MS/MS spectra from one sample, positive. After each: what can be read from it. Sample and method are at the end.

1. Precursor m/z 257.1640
LARGE (> 20 %): 98.060 [C5H8NO+] 257.164 [C16H21N2O+ (precursor)]
MEDIUM (5–20 %): 86.060 [C4H8NO+] 86.096 [C5H12N+] 102.091 [C5H12NO+] 116.070 123.116 [C9H15+] 126.055 143.085 [C11H11+] 170.096 [C12H12N+ (loss of C4H9NO)] 193.138 211.143 239.156
SMALL (≤ 5 %): 81.070 [C6H9+] 84.081 [C5H10N+] 85.065 88.075 95.085 [C7H11+] 97.065 114.091 115.086 129.102 132.102 140.107 145.049 154.122 [C9H16NO+] 156.077 172.111 [C12H14N+ (loss of C4H7NO)] 182.117 197.128 202.107 211.125 211.179 222.127 [C16H16N+ (loss of H2O + NH3)] 239.117 239.175
Call: Best ion formula, uncertain: C16H21N2O+. A better scan would help confirm this. Retention 2.1 min.

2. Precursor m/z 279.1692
LARGE (> 20 %): 86.096 [C5H12N+] 120.080 [C8H10N+]
MEDIUM (5–20 %): 166.086 [C9H12NO2+] 279.170 [C15H23N2O3+ (precursor)]
SMALL (≤ 5 %): 149.023 233.103 233.164
Call: Tentatively H-Leu-Phe-OH, CC(C)CC(N)C(=O)NC(Cc1ccccc1)C(=O)O or a related isomer (C15H22N2O3, [M+H]+). Retention 2.1 min.
Chance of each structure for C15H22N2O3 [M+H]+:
H-Leu-Phe-OH, CC(C)CC(N)C(=O)NC(Cc1ccccc1)C(=O)O (0.53)
H-Ile-Phe, CCC(C)C(N)C(=O)NC(Cc1ccccc1)C(=O)O (0.06)
none of these (0.41)

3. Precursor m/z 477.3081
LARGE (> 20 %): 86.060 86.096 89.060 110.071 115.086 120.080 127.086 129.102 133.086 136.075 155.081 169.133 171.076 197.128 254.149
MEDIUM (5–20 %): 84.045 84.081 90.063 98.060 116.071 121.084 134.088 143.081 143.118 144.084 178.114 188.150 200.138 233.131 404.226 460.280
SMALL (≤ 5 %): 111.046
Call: Best ion formula, uncertain: C20H46NO11+. The selected precursor is its M+1 isotope peak. Retention 2.1 min.

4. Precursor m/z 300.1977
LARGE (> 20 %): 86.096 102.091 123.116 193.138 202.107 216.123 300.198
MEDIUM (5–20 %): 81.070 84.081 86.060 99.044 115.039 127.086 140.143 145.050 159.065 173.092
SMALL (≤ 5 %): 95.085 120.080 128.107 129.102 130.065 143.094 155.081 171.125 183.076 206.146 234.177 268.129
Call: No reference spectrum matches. Formula: undetermined. By mass alone: 140.143 C9H18N+, 123.116 C9H15+, 102.091 C5H12NO+, 99.044 C5H7O2+, 86.096 C5H12N+, 86.060 C4H8NO+, 84.081 C5H10N+, 81.070 C6H9+. Possible markers: 86.096 (leucine or isoleucine immonium). Retention 2.1 min.

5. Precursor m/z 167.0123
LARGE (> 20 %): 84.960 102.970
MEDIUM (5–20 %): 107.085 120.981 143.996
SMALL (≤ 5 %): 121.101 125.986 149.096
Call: Likely inorganic or metal-containing ion. Retention 2.2 min.

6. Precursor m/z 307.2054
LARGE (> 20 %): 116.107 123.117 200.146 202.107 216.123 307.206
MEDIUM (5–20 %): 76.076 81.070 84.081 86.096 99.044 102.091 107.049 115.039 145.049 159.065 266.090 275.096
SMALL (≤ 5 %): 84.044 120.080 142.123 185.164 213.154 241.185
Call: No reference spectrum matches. Formula: undetermined. By mass alone: 123.117 C9H15+, 116.107 C6H14NO+, 107.049 C7H7O+, 102.091 C5H12NO+, 99.044 C5H7O2+, 86.096 C5H12N+, 84.081 C5H10N+, 81.070 C6H9+, 76.076 C3H10NO+. Retention 2.2 min.

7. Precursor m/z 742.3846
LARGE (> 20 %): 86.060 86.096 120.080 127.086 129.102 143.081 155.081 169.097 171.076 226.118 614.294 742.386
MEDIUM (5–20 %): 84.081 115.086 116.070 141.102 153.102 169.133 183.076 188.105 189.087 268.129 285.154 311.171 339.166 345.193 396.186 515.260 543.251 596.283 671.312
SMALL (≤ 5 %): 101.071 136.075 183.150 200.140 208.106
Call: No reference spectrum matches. Formula: undetermined. By mass alone: 171.076 C7H11N2O3+, 169.133 C9H17N2O+, 169.097 C8H13N2O2+, 155.081 C7H11N2O2+, 153.102 C8H13N2O+, 143.081 C6H11N2O2+, 141.102 C7H13N2O+, 136.075 C8H10NO+, 129.102 C6H13N2O+, 120.080 C8H10N+, 116.070 C5H10NO2+, 115.086 C5H11N2O+, 101.071 C4H9N2O+, 86.096 C5H12N+, 86.060 C4H8NO+, 84.081 C5H10N+. Possible markers: 120.080 (phenylalanine immonium), 86.096 (leucine or isoleucine immonium). Retention 2.2 min.

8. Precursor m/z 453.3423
LARGE (> 20 %): 86.060 [C4H8NO+] 86.096 [C5H12N+] 110.071 [C5H8N3+] 114.091 [C6H12NO+] 120.080 [C8H10N+] 127.086 [C6H11N2O+] 129.102 [C6H13N2O+] 136.075 [C8H10NO+] 155.081 [C7H11N2O2+] 155.117 [C8H15N2O+] 169.133 [C9H17N2O+] 203.120 209.165 [C12H21N2O+] 322.249 435.332 [C24H43N4O3+ (loss of H2O)] 453.342 [C24H45N4O4+ (precursor)]
MEDIUM (5–20 %): 84.080 [C5H10N+] 96.080 [C6H10N+] 104.052 115.087 [C5H11N2O+] 121.084 140.070 [C7H10NO2+] 143.117 [C7H15N2O+] 166.085 [C9H12NO2+] 171.075 [C7H11N2O3+] 177.102 [C10H13N2O+] 183.111 183.149 [C10H19N2O+] 189.085 197.128 [C10H17N2O2+] 200.139 [C9H18N3O2+] 213.123 [C10H17N2O3+] 223.108 [C11H15N2O3+] 226.155 [C11H20N3O2+] 228.134 [C10H18N3O3+] 231.116 [C18H15+]
Call: Best ion formula, uncertain: C24H45N4O4+. A better scan would help confirm this. Retention 2.2 min.
Chance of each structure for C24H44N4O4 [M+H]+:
O=C1CCCCC(=O)NCCCCCCNC(=O)CCCCC(=O)NCCCCCCN1 (0.19)
O=C1CCCCCNC(=O)CCCCCNC(=O)CCCCCNC(=O)CCCCCN1 (0.13)
none of these (0.68)

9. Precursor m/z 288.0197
LARGE (> 20 %): 108.044 [C6H6NO+] 109.047 156.011 [C6H6NO2S+] 157.015 288.019 [C10H11ClN3O3S+ (precursor)]
MEDIUM (5–20 %): 158.006 159.010 [C6H7O3S+]
SMALL (≤ 5 %): 92.049 [C6H6N+] 93.052 110.060 111.063 132.013
Call: [M+H]+ of C10H10ClN3O3S; best candidate, uncertain: Cc1onc(NS(=O)(=O)c2ccc(N)cc2)c1Cl. Retention 2.3 min.
Chance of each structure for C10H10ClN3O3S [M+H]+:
Cc1onc(NS(=O)(=O)c2ccc(N)cc2)c1Cl (0.65)
none of these (0.35)

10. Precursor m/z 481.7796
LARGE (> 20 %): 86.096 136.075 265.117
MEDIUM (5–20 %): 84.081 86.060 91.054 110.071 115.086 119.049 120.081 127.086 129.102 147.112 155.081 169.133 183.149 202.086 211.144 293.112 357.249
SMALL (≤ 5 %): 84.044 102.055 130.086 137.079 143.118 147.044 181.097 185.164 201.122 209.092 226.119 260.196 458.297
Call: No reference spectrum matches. Formula: undetermined. By mass alone: 169.133 C9H17N2O+, 155.081 C7H11N2O2+, 147.112 C6H15N2O2+, 136.075 C8H10NO+, 129.102 C6H13N2O+, 127.086 C6H11N2O+, 120.081 C8H10N+, 115.086 C5H11N2O+, 110.071 C5H8N3+, 91.054 C7H7+, 86.096 C5H12N+, 86.060 C4H8NO+, 84.081 C5H10N+. Possible markers: 136.075 (tyrosine immonium), 86.096 (leucine or isoleucine immonium). Retention 2.3 min.

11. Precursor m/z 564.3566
LARGE (> 20 %): 86.096 110.071 120.081 136.076 166.086 [C9H12NO2+] 181.097
MEDIUM (5–20 %): 86.060 89.060 [C4H9O2+] 121.084 125.071 127.086 133.086 [C6H13O3+] 155.081 182.123 200.071 [C12H10NO2+] 220.144 221.128 245.095 [C18H13O+] 246.075 [C13H12NO4+] 281.112 294.180 318.145 358.178
SMALL (≤ 5 %): 87.055 153.102 162.102 167.093 175.086 183.149 221.092 235.107 235.119 263.101 274.129 [C12H20NO6+] 276.169 292.139 [C12H22NO7+]
Call: Ion formula C24H54NO13+; adduct and structure open. Likely class: Organooxygen compounds. A better scan would help confirm this. Retention 2.3 min.

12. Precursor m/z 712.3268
LARGE (> 20 %): 136.075 [C8H10NO+]
MEDIUM (5–20 %): 86.096 [C5H12N+] 193.097 [C10H13N2O2+] 197.128 [C10H17N2O2+] 205.097 [C11H13N2O2+] 223.107 [C11H15N2O3+] 429.213 457.207 475.218 [C23H31N4O7+] 532.239 [C25H34N5O8+]
SMALL (≤ 5 %): 86.060 [C4H8NO+] 91.054 119.049 171.076 177.102 181.097 188.070 221.091 225.123 [C11H17N2O3+] 251.102 294.144 308.123 312.155 [C14H22N3O5+] 447.222 504.244
Call: Likely formula C34H45N7O10 ([M+H]+, ion C34H46N7O10+). Retention 2.3 min.
Chance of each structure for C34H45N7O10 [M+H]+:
CC(C)CC(NC(=O)C1CCC(=O)N1)C(=O)NC(CO)C(=O)NC(Cc1ccc(O)cc1)C(=O)NCC(=O)NC(Cc1ccc(O)cc1)C(N)=O (in silico) (0.11)
CCC(C)C(NC(=O)C1CCC(=O)N1)C(=O)NC(CO)C(=O)NC(Cc1ccc(O)cc1)C(=O)NCC(=O)NC(Cc1ccc(O)cc1)C(N)=O (in silico) (0.03)
none of these (0.86)

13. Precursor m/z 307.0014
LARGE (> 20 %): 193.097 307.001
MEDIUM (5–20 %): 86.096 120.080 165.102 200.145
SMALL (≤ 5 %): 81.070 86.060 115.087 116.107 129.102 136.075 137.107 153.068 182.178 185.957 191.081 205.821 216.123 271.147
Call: Ion formula C10H9ClN4NaO2S+; adduct and structure open. Another ion of the same compound would help confirm this. Retention 2.4 min.

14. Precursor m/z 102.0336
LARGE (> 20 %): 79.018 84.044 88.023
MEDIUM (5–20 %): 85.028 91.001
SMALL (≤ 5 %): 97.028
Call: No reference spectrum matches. Formula: undetermined. Retention 2.4 min.

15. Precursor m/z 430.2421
LARGE (> 20 %): 123.116 [C9H15+] 159.065 [C7H11O4+ (piece *CCOC(=O)CCC(=O)OC)] 216.123 [C10H18NO4+] 430.242 [C21H36NO8+ (precursor)]
MEDIUM (5–20 %): 81.070 [C6H9+] 84.081 [C5H10N+ tetrahydropyridinium (piperidine type)] 99.044 [C5H7O2+] 102.091 [C5H12NO+] 115.039 [C5H7O3+ (piece *C(=O)CCC(=O)OC)]
SMALL (≤ 5 %): 176.091 [C7H14NO4+] 242.138 [C12H20NO4+]
Call: Likely COC(=O)CCC(=O)OCCN1C(C)(C)CC(OC(=O)CCC(=O)OC)CC1(C)C (C21H35NO8, [M+H]+). Retention 2.4 min.
Chance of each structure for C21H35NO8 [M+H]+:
COC(=O)CCC(=O)OCCN1C(C)(C)CC(OC(=O)CCC(=O)OC)CC1(C)C (0.78)
none of these (0.22)

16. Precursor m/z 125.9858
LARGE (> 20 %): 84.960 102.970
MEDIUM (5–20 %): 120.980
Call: Likely calcium adduct ion: CaC3H4NO2+. Retention 2.4 min.

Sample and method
Source: Homo sapiens
Mass spectrometer: Q Exactive
Material: tooth powder
Method: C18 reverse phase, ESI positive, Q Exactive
Clinical group: no disease reported
Extract: methanol-water (1:1)
Study: phase2 1000 teeth
